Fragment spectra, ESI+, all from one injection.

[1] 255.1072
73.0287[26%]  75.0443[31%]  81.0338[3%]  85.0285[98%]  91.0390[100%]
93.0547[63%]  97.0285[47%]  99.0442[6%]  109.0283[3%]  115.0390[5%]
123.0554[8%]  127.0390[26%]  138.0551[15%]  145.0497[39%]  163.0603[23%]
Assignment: [M+H]+ of C9H18O8; a weak lead is OCC(O)COC1OC(CO)C(O)C(O)C1O or something close to it. (p = 0.52). Eluted at 1.2 min.
Fragment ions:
- m/z 73.0287 C3H5O2+ (loss of C6H14O6)
- m/z 75.0443 C3H7O2+ (loss of C6H12O6)
- m/z 85.0285 C4H5O2+ (loss of C5H14O6)
- m/z 91.0390 C3H7O3+ (loss of C6H12O5)
- m/z 93.0547 C3H9O3+ (loss of C6H10O5)
- m/z 97.0285 C5H5O2+ (loss of C4H14O6)
- m/z 99.0442 C5H7O2+ (loss of C4H12O6)
- m/z 115.0390 C5H7O3+ (loss of C4H12O5)
- m/z 127.0390 C6H7O3+ (loss of C3H12O5)
- m/z 145.0497 C6H9O4+ (loss of C3H10O4)
- m/z 163.0603 C6H11O5+ (loss of C3H8O3)
Chance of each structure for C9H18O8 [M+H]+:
- OCC(O)COC1OC(CO)C(O)C(O)C1O: 0.52
- 2-(alpha-galactosyl)glycerol, OCC(CO)OC1OC(CO)C(O)C(O)C1O: 0.23
- OCC(O)COC1(O)COC(C(O)CO)C1O: 0.03
- something else: 0.22

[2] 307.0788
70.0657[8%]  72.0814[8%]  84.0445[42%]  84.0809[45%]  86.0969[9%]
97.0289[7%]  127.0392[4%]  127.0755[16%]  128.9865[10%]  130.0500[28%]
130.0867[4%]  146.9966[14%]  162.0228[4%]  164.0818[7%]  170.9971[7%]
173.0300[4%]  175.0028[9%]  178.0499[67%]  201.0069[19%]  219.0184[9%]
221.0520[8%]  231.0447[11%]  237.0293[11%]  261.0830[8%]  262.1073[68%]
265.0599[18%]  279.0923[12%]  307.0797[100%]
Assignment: By mass alone: 130.0867 C6H12NO2+, 130.0500 C5H8NO3+, 127.0755 C7H11O2+, 127.0392 C6H7O3+, 97.0289 C5H5O2+, 86.0969 C5H12N+, 84.0809 C5H10N+, 84.0445 C4H6NO+, 72.0814 C4H10N+, 70.0657 C4H8N+. Possible markers: 84.0809 (lysine or pipecolate immonium), 84.0445 (glutamate or glutamine fragment). No formula scored well. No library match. Eluted at 1.3 min.

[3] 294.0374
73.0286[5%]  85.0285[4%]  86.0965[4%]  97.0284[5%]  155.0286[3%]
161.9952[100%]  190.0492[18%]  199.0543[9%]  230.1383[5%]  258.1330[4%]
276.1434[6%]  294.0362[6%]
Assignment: Mass differences fit C5H8O4 to 161.9952. By mass alone: 73.0286 C3H5O2+. No formula scored well. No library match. Eluted at 1.3 min.

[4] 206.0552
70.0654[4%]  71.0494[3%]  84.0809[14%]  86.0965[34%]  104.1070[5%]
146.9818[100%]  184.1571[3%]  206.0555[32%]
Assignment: [M+Na]+ of C5H14NO4P; best candidate, uncertain: Phosphocholine, C[N+](C)(C)CCOP(=O)([O-])O. (p = 0.70). Eluted at 1.1 min.
Fragment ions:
- m/z 70.0654 C4H8N+ (loss of CH6NaO4P)
- m/z 84.0809 C5H10N+ (loss of H4NaO4P)
- m/z 86.0965 C5H12N+ (loss of H2NaO4P)
- m/z 104.1070 C5H14NO+ (loss of NaO3P)
- m/z 146.9818 C2H5NaO4P+ (loss of C3H9N)
- m/z 206.0555 precursor
Chance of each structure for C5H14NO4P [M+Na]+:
- Phosphocholine, C[N+](C)(C)CCOP(=O)([O-])O: 0.70
- something else: 0.30

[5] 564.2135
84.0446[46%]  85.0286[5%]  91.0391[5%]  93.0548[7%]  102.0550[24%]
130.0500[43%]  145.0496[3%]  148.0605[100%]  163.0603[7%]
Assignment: By mass alone: 163.0603 C6H11O5+, 148.0605 C5H10NO4+, 130.0500 C5H8NO3+, 102.0550 C4H8NO2+, 93.0548 C3H9O3+, 84.0446 C4H6NO+. Possible markers: 84.0446 (glutamate or glutamine fragment). No formula scored well. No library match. Eluted at 1.2 min.

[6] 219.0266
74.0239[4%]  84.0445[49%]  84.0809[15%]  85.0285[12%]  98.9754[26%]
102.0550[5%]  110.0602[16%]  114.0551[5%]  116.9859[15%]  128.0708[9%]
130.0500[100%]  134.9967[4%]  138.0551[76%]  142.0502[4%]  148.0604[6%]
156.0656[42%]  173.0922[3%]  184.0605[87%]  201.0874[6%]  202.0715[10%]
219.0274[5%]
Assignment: By mass alone: 130.0500 C5H8NO3+, 85.0285 C4H5O2+, 84.0445 C4H6NO+. Possible markers: 84.0445 (glutamate or glutamine fragment). No formula scored well. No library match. Eluted at 1.1 min.

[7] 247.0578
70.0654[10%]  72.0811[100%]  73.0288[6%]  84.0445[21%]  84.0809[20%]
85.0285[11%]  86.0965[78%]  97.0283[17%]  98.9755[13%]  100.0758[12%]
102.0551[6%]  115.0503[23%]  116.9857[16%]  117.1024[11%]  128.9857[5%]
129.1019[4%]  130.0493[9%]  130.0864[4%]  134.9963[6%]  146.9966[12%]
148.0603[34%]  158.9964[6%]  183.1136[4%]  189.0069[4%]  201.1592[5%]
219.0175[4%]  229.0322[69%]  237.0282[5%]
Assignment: By mass alone: 130.0493 C5H8NO3+, 115.0503 C4H7N2O2+, 102.0551 C4H8NO2+, 100.0758 C5H10NO+, 97.0283 C5H5O2+, 86.0965 C5H12N+, 85.0285 C4H5O2+, 84.0809 C5H10N+, 84.0445 C4H6NO+, 73.0288 C3H5O2+, 72.0811 C4H10N+, 70.0654 C4H8N+. Possible markers: 86.0965 (leucine or isoleucine immonium), 84.0809 (lysine or pipecolate immonium), 84.0445 (glutamate or glutamine fragment). No formula scored well. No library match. Eluted at 1.3 min.

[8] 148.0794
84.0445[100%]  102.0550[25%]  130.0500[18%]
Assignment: Likely Glutamine, NC(=O)CCC(N)C(=O)O (C5H10N2O3, [M+H]+). What was isolated is the M+1 isotope of that ion. (p = 0.84). Eluted at 1.2 min.

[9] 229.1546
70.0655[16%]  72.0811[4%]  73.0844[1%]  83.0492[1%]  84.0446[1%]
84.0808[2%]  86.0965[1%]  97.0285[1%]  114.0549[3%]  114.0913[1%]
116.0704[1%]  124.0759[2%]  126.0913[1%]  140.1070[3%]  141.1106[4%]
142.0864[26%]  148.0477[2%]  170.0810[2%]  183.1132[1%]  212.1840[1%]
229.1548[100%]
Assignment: Likely Tmap, CC(C(=O)N1CCCC1C(=O)[O-])[N+](C)(C)C (C11H21N2O3, [M]+). Class: Carboxylic acids and derivatives. (p = 0.70). Eluted at 1.2 min.
Fragment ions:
- m/z 70.0655 C4H8N+ pyrrolinium (proline/pyrrolidine immonium)
- m/z 72.0811 C4H10N+ (loss of C7H11NO3)
- m/z 83.0492 C5H7O+ (loss of C6H14N2O2)
- m/z 84.0446 C4H6NO+ (loss of C7H15NO2)
- m/z 84.0808 C5H10N+ (loss of C6H11NO3)
- m/z 97.0285 C5H5O2+ (loss of C6H16N2O)
- m/z 114.0549 C5H8NO2+ (loss of C6H13NO)
- m/z 114.0913 C6H12NO+ (loss of C5H9NO2)
- m/z 124.0759 C7H10NO+ (loss of C4H11NO2)
- m/z 140.1070 C8H14NO+ (loss of C3H7NO2)
- m/z 142.0864 C7H12NO2+ (loss of C4H9NO)
- m/z 170.0810 C8H12NO3+ (loss of C3H9N)
- m/z 229.1548 precursor
Chance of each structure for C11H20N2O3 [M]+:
- Tmap, CC(C(=O)N1CCCC1C(=O)[O-])[N+](C)(C)C: 0.70
- something else: 0.30

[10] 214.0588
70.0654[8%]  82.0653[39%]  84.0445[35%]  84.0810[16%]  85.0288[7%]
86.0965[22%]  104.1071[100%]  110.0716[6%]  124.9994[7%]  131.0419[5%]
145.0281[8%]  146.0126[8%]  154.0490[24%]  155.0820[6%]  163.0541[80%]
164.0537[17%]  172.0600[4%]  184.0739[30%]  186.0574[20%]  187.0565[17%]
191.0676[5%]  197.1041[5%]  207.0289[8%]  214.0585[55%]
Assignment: The ion is C6H13KN3O3+. This scan alone may not settle the call. Much of the strong signal is not assigned to this ion. Eluted at 1.1 min.

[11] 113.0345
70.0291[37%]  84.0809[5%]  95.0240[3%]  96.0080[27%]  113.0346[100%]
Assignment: Likely Uracil, O=c1cc[nH]c(=O)[nH]1 (C4H4N2O2, [M+H]+). Class: Diazines. (p = 0.79). Eluted at 1.3 min.
Fragment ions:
- m/z 70.0291 C3H4NO+ (loss of HNCO)
- m/z 95.0240 C4H3N2O+ (loss of H2O)
- m/z 96.0080 C4H2NO2+ (loss of NH3)
- m/z 113.0346 precursor
Chance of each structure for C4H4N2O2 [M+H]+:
- Uracil, O=c1cc[nH]c(=O)[nH]1: 0.79
- something else: 0.21

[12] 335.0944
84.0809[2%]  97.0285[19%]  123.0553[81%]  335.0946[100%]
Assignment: Best ion formula, uncertain: C11H20NaO10+. This ion alone may not settle the call. Eluted at 1.3 min.

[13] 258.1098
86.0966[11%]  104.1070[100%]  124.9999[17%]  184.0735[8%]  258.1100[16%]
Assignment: Formula candidates: C8H21NO6P+, score 0.69; C10H21KNO4+, score 0.13; C13H17NNaO3+, score 0.08. Assuming C8H21NO6P+: fragment formulas: 184.0735 C5H15NO4P+, 124.9999 C2H6O4P+, 104.1070 C5H14NO+, 86.0966 C5H12N+. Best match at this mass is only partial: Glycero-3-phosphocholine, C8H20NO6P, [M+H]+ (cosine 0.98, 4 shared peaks). Eluted at 1.1 min.

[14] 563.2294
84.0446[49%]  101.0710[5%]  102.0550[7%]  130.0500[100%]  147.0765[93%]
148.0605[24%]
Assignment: Ion C20H39N2O16+, likely [2M+H]+ of C10H19NO8; structure open. This ion alone may not settle the call. (p = 0.83). Eluted at 1.2 min.
Fragment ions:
- m/z 84.0446 C4H6NO+
- m/z 101.0710 C4H9N2O+
- m/z 102.0550 C4H8NO2+
- m/z 130.0500 C5H8NO3+
- m/z 147.0765 C5H11N2O3+
- m/z 148.0605 C5H10NO4+

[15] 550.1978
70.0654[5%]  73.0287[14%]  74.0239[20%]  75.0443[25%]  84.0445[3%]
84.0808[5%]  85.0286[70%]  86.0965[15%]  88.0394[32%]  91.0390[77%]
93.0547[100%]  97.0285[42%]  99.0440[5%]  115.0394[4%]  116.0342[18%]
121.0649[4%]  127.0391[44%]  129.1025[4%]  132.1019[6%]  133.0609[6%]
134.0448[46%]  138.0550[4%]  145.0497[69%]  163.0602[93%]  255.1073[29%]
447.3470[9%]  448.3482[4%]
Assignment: By mass alone: 163.0602 C6H11O5+, 145.0497 C6H9O4+, 132.1019 C6H14NO2+, 127.0391 C6H7O3+, 116.0342 C4H6NO3+, 97.0285 C5H5O2+, 93.0547 C3H9O3+, 91.0390 C3H7O3+, 88.0394 C3H6NO2+, 86.0965 C5H12N+, 85.0286 C4H5O2+, 75.0443 C3H7O2+, 74.0239 C2H4NO2+, 73.0287 C3H5O2+, 70.0654 C4H8N+. Possible markers: 163.0602 (hexose oxonium). No formula scored well. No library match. Eluted at 1.2 min.

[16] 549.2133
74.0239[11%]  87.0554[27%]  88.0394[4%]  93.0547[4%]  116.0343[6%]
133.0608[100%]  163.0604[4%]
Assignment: By mass alone: 116.0343 C4H6NO3+, 87.0554 C3H7N2O+, 74.0239 C2H4NO2+. Formula candidates: C19H37N2O16+, score 0.33. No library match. Eluted at 1.2 min.

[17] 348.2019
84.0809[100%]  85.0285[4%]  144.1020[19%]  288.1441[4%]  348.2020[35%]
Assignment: Best ion formula, uncertain: C16H30NO7+. The call may need more than this one scan. (p = 0.61). Eluted at 1.3 min.
Fragment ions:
- m/z 85.0285 C4H5O2+
- m/z 348.2020 precursor

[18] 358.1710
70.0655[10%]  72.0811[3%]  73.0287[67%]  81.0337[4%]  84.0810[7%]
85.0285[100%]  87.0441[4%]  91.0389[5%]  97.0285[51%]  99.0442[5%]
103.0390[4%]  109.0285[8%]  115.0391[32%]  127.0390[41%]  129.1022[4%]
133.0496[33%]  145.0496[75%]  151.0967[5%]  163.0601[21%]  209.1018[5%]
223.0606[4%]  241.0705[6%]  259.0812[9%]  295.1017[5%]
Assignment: [M+NH4]+ of C13H24O10; a weak lead is Gaultherioside, CCOC1OC(COC2OCC(O)C(O)C2O)C(O)C(O)C1O or something close to it. Class: Organooxygen compounds. (p = 0.52). Eluted at 1.3 min.
Fragment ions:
- m/z 73.0287 C3H5O2+
- m/z 81.0337 C5H5O+
- m/z 85.0285 C4H5O2+
- m/z 87.0441 C4H7O2+
- m/z 91.0389 C3H7O3+
- m/z 97.0285 C5H5O2+
- m/z 99.0442 C5H7O2+
- m/z 109.0285 C6H5O2+
- m/z 115.0391 C5H7O3+
- m/z 127.0390 C6H7O3+
- m/z 133.0496 C5H9O4+
- m/z 145.0496 C6H9O4+
- m/z 151.0967 C6H15O4+
- m/z 163.0601 C6H11O5+ (loss of C7H17NO5)
- m/z 209.1018 C8H17O6+ (loss of C5H11NO4)
- m/z 241.0705 C11H13O6+ (loss of C2H15NO4)
- m/z 259.0812 C11H15O7+ (loss of C2H13NO3)
- m/z 295.1017 C11H19O9+ (loss of C2H9NO)
Chance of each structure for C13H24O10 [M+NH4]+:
- Gaultherioside, CCOC1OC(COC2OCC(O)C(O)C2O)C(O)C(O)C1O: 0.34
- CCOC1OCC(O)C(O)C1OC1OC(CO)C(O)C(O)C1O: 0.04
- something else: 0.62

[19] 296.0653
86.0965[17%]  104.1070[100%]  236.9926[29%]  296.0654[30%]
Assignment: Likely Glycero-3-phosphocholine, C[N+](C)(C)CCOP(=O)([O-])OCC(O)CO (C8H20NO6P, [M+K]+). Class: Glycerophospholipids. (p = 0.87). Eluted at 1.1 min.
Fragment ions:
- m/z 86.0965 C5H12N+
- m/z 104.1070 C5H14NO+ choline
- m/z 236.9926 C5H11KO6P+ (loss of C3H9N)
- m/z 296.0654 precursor
Chance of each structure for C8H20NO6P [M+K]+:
- Glycero-3-phosphocholine, C[N+](C)(C)CCOP(=O)([O-])OCC(O)CO: 0.87
- something else: 0.13

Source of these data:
Organism or sample type: Solanum lycopersicum
Instrument: Q Exactive
Study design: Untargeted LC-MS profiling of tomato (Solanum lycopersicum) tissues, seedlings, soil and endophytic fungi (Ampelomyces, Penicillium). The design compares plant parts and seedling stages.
Sample metadata: material: Seedling; time: 24h; method: Scherzo column, positive ESI, Q Exactive; extract: methanol-water (1:1)
Dataset: Tomato Endophyte Positive Mode
Keywords: Tomato, Endophyte
